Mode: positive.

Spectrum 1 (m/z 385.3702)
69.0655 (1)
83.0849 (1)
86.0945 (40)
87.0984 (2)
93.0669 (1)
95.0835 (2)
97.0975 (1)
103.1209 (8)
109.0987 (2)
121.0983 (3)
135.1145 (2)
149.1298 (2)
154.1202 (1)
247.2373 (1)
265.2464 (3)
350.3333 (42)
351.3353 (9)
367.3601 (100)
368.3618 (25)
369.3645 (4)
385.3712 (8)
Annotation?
Losses from the precursor: H2O to 367.3601, H2O + NH3 to 350.3333. Retention time: 326 s.

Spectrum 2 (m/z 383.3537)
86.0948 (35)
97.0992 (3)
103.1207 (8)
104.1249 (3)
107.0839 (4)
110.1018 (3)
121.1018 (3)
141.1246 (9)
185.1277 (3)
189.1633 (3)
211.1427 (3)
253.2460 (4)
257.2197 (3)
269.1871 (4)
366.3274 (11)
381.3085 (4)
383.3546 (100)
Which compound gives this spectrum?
Losses from the precursor: NH3 to 366.3274. Small ions: 121.1018 C9H13+. Retention time: 334 s.

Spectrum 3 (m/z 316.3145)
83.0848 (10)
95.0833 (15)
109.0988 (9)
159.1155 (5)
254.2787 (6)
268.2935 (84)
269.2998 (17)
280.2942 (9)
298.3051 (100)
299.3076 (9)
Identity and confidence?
Losses from the precursor: H2O to 298.3051. Small ions: 83.0848 C6H11+. Retention time: 369 s.

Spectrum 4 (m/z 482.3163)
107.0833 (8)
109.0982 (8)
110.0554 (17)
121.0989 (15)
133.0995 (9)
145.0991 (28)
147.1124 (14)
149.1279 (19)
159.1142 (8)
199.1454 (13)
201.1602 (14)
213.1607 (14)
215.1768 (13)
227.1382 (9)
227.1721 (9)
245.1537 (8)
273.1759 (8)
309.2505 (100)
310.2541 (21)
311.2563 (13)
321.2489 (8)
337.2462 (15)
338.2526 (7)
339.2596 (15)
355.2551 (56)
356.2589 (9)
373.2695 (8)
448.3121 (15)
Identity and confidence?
Small ions: 149.1279 C6H17N2O2+. Retention time: 367 s.

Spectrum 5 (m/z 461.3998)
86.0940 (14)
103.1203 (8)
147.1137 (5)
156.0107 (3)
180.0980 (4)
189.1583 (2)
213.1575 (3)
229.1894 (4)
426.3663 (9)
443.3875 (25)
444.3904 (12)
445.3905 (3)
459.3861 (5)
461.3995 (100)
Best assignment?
Likely formula C30H52O3 ([M+H]+, ion C30H53O3+). Retention time: 313 s.

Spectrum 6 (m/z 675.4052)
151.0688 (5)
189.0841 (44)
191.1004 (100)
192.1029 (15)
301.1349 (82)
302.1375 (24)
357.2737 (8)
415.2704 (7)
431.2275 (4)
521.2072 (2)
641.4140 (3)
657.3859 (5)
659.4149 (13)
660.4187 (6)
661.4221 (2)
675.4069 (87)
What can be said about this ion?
Ion formula probably C40H60KO6+. Another ion of the same compound would help confirm this. Some main peaks are unassigned, so the spectrum may be mixed. Retention time: 344 s.

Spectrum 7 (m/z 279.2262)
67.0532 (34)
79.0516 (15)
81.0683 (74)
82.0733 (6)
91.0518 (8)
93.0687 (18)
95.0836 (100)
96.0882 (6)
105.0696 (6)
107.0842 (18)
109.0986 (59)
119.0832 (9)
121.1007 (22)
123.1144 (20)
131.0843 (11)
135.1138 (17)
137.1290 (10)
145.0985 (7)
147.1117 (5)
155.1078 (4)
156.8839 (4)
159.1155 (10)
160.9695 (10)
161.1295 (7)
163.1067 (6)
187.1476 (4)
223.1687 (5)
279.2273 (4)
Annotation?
Small ions: 163.1067 C6H15N2O3+, 147.1117 C6H15N2O2+. Retention time: 367 s.

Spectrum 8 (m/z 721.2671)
98.0041 (5)
140.0495 (44)
141.0520 (3)
160.1063 (1)
171.0916 (100) C11H11N2+
172.0942 (9)
173.0887 (4)
197.0702 (22)
198.0735 (2)
199.0647 (1)
240.1121 (12)
241.1147 (2)
250.1529 (1)
252.1701 (5) C13H22N3O2+
268.0870 (4)
284.1005 (7)
312.0946 (23) C12H18N5OS2+
313.0978 (4)
332.1420 (2)
349.1676 (4)
350.1669 (1)
366.1901 (2)
393.1686 (1)
410.1788 (18)
411.1853 (7)
490.1690 (6)
507.1942 (6)
508.1991 (2)
Best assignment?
Ion formula probably C36H45N6O4S3+. Retention time: 336 s.
Candidates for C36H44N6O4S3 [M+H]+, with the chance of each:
- CC(C)c1nc(CN(C)C(=O)N2CSCC2C(=O)NC(CCC(Cc2ccccc2)NC(=O)OCc2cncs2)Cc2ccccc2)cs1, p=0.40
- other, p=0.60

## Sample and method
Organism: Homo sapiens
Acquired on: maXis
Preparation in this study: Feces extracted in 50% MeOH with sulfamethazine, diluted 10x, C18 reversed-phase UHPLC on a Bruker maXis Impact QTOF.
Material: feces
Treatment: no buffer
Method: C18 RP-UHPLC, Bruker maXis Impact
Clinical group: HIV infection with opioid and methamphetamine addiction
Extract: 50% methanol
Study: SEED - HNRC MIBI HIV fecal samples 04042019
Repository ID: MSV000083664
